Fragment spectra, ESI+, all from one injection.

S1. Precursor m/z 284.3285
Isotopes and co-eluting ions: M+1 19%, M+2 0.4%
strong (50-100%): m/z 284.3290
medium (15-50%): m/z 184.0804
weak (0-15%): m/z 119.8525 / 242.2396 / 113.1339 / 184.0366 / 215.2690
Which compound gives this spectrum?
Tentative composition C19H42N+. Elutes at 510 s. Collision energy 10.

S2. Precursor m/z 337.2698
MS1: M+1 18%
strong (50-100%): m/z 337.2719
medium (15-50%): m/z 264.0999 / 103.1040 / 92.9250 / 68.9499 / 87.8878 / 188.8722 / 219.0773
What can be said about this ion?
Tentative composition C21H37O3+. A better scan would help confirm this. Some main peaks are unassigned, so the spectrum may be mixed. Elutes at 508 s. Collision energy 10.

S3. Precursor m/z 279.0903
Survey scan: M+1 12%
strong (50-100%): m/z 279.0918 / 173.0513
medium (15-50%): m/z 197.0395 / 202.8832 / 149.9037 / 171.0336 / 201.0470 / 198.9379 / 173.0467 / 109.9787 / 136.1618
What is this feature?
[M+H]+ of C18H15OP; best candidate, uncertain: Triphenylphosphine oxide, O=P(c1ccccc1)(c1ccccc1)c1ccccc1. Elutes at 507 s. Collision energy 10.

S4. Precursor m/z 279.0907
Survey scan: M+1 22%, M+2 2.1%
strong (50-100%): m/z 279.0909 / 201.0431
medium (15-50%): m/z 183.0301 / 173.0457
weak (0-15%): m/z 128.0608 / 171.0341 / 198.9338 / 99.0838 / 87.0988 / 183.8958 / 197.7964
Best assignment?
Tentative composition C18H16OP+. Elutes at 512 s. Collision energy 10.

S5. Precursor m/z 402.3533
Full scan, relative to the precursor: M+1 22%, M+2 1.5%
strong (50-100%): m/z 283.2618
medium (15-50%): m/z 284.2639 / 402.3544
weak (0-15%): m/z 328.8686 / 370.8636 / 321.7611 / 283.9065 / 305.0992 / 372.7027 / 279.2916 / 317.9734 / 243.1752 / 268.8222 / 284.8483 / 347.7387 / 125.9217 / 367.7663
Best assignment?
Tentatively 2-hexadecanoyloxyethyl-bis(2-hydroxyethyl)-methylazanium, CCCCCCCCCCCCCCCC(=O)OCC[N+](C)(CCO)CCO or a related isomer (C23H48NO4, [M]+). A better scan would help confirm this. Estimated probability 0.64. Elutes at 505 s. Collision energy 10.
Peaks: m/z 402.3544 C23H48NO4+ (precursor) | m/z 283.2618 C18H35O2+
Structure candidates, most likely first: 2-hexadecanoyloxyethyl-bis(2-hydroxyethyl)-methylazanium, CCCCCCCCCCCCCCCC(=O)OCC[N+](C)(CCO)CCO as [M]+, p=0.64 | 2-[2-[2-(methylamino)ethoxy]ethoxy]ethyl hexadecanoate, CCCCCCCCCCCCCCCC(=O)OCCOCCOCCNC as [M+H]+, p=0.03 | not listed, p=0.33

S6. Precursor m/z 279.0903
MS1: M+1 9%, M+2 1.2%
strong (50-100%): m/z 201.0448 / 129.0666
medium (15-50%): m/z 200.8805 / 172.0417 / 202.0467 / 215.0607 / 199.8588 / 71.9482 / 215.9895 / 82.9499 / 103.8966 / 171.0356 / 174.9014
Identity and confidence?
[M+H]+ of C18H15OP, probably Triphenylphosphine oxide, O=P(c1ccccc1)(c1ccccc1)c1ccccc1. Some main peaks are unassigned, so the spectrum may be mixed. Elutes at 511 s. Collision energy 10.

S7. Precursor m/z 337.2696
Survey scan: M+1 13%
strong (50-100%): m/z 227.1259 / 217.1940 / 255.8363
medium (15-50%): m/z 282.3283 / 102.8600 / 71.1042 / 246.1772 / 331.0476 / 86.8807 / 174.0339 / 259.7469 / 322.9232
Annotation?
Tentative composition C21H37O3+. A better scan would help confirm this. Some main peaks are unassigned, so the spectrum may be mixed. Elutes at 508 s. Collision energy 10.

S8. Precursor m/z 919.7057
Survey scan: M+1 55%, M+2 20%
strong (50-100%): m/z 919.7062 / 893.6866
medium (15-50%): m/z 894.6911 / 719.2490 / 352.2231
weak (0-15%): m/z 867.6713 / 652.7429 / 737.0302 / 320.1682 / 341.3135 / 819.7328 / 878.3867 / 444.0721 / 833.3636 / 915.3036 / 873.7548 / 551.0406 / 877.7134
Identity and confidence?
Ion formula C57H100KO6+; adduct and structure open. This ion alone may not settle the call. Some main peaks are unassigned, so the spectrum may be mixed. Elutes at 508 s. Collision energy 10.

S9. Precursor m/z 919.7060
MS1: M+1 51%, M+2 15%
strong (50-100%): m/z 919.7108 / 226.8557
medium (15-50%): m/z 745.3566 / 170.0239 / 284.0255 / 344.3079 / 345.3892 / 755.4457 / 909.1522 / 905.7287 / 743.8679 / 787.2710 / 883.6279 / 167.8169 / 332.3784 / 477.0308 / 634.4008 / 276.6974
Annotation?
Tentative composition C57H100KO6+. This ion alone may not settle the call. Some main peaks are unassigned, so the spectrum may be mixed. Elutes at 505 s. Collision energy 10.

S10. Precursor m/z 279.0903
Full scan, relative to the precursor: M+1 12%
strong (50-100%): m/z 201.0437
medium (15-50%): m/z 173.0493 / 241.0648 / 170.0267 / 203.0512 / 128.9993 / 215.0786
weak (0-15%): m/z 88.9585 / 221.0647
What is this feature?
Tentative composition C18H16OP+. A better scan would help confirm this. Some main peaks are unassigned, so the spectrum may be mixed. Elutes at 507 s. Collision energy 10.

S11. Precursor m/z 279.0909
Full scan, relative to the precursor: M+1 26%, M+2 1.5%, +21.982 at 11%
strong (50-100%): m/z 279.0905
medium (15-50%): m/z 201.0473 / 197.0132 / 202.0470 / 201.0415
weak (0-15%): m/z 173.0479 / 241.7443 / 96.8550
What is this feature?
Tentative composition C18H16OP+. A better scan would help confirm this. Elutes at 506 s. Collision energy 10.

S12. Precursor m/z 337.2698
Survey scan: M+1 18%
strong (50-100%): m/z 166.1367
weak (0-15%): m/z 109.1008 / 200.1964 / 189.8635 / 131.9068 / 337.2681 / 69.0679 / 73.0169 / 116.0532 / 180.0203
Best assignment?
Tentative composition C21H37O3+. A better scan would help confirm this. Elutes at 507 s. Collision energy 10.

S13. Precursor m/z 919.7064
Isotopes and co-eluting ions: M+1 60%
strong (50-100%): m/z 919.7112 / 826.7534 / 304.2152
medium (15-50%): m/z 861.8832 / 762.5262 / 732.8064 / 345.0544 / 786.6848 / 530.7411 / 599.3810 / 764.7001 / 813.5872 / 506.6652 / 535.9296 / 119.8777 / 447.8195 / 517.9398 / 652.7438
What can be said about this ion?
Tentative composition C57H100KO6+. This ion alone may not settle the call. Elutes at 506 s. Collision energy 10.

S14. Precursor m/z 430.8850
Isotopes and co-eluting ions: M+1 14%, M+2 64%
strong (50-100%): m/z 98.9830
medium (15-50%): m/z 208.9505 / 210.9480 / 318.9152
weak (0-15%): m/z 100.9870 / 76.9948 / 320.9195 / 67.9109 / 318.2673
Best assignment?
Reads as inorganic or metal-containing ion. Estimated probability 0.80. Elutes at 512 s. Collision energy 10.

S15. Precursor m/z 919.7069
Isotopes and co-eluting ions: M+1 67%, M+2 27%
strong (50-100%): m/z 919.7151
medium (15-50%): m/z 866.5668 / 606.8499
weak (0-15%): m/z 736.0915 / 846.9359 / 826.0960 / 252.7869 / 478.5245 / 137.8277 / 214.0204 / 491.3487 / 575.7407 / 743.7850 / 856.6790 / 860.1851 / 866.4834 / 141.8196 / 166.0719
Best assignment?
Tentative composition C57H100KO6+. This ion alone may not settle the call. Elutes at 512 s. Collision energy 10.

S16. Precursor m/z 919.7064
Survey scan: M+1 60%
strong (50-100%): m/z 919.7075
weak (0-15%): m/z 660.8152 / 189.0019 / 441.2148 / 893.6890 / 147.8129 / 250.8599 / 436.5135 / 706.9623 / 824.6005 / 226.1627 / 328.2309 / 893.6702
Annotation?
Tentative composition C57H100KO6+. This ion alone may not settle the call. Elutes at 507 s. Collision energy 10.

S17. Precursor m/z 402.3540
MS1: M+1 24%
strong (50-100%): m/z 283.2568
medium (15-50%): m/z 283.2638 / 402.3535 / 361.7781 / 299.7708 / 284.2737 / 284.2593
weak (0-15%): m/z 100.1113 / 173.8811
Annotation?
Ion formula C23H48NO4+; adduct and structure open. A better scan would help confirm this. Some main peaks are unassigned, so the spectrum may be mixed. Elutes at 507 s. Collision energy 10.

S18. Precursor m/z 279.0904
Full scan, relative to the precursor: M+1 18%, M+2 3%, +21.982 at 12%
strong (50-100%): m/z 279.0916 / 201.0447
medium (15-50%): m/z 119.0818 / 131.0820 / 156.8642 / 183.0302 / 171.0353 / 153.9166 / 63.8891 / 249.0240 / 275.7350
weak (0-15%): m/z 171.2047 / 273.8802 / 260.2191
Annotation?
[M+H]+ of C18H15OP; best candidate, uncertain: Triphenylphosphine oxide, O=P(c1ccccc1)(c1ccccc1)c1ccccc1. Some main peaks are unassigned, so the spectrum may be mixed. Elutes at 504 s. Collision energy 10.

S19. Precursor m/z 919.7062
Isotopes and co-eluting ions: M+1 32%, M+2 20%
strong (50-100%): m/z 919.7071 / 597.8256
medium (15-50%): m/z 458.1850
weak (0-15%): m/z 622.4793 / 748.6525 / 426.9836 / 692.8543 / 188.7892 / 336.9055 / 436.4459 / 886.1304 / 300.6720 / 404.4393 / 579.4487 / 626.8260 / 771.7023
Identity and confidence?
Tentative composition C57H100KO6+. This ion alone may not settle the call. Elutes at 510 s. Collision energy 10.

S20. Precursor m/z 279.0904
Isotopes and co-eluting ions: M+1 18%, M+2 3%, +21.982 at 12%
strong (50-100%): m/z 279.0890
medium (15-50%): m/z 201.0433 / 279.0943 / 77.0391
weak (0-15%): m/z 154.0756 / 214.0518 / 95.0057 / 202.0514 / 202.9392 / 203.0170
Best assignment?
Tentative composition C18H16OP+. A better scan would help confirm this. Elutes at 505 s. Collision energy 10.

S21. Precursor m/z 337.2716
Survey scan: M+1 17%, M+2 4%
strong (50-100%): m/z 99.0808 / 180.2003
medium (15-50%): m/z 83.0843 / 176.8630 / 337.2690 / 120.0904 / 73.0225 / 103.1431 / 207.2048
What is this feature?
Tentative composition C21H37O3+. A better scan would help confirm this. Elutes at 504 s. Collision energy 10.

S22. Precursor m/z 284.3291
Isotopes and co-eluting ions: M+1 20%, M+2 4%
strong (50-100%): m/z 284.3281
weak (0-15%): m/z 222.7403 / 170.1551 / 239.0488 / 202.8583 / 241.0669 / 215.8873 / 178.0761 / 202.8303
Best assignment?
Tentative composition C19H42N+. Elutes at 509 s. Collision energy 10.

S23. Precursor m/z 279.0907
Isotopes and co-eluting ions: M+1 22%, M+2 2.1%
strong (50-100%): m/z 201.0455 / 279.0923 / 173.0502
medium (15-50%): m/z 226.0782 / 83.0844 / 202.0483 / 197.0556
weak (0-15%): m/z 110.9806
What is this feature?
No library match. Ranked ion formulas (unconfirmed): C10H20N2O3PS+ 0.10. Neutral losses: C6H6 to 201.0455. Elutes at 513 s. Collision energy 10.

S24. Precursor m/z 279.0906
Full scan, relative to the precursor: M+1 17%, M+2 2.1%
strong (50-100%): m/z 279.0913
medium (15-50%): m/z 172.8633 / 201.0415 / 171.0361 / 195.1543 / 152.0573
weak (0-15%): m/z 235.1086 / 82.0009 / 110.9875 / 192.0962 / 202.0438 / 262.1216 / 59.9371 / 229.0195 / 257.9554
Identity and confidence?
Tentative composition C18H16OP+. Some main peaks are unassigned, so the spectrum may be mixed. Elutes at 509 s. Collision energy 10.

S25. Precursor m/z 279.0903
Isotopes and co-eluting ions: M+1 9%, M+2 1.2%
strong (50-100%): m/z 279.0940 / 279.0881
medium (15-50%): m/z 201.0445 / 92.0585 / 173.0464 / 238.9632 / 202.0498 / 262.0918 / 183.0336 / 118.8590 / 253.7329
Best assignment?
[M+H]+ of C18H15OP; best candidate, uncertain: Triphenylphosphine oxide, O=P(c1ccccc1)(c1ccccc1)c1ccccc1. Elutes at 511 s. Collision energy 10.

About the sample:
Mass spectrometer: Waters SYNAPT G2-S
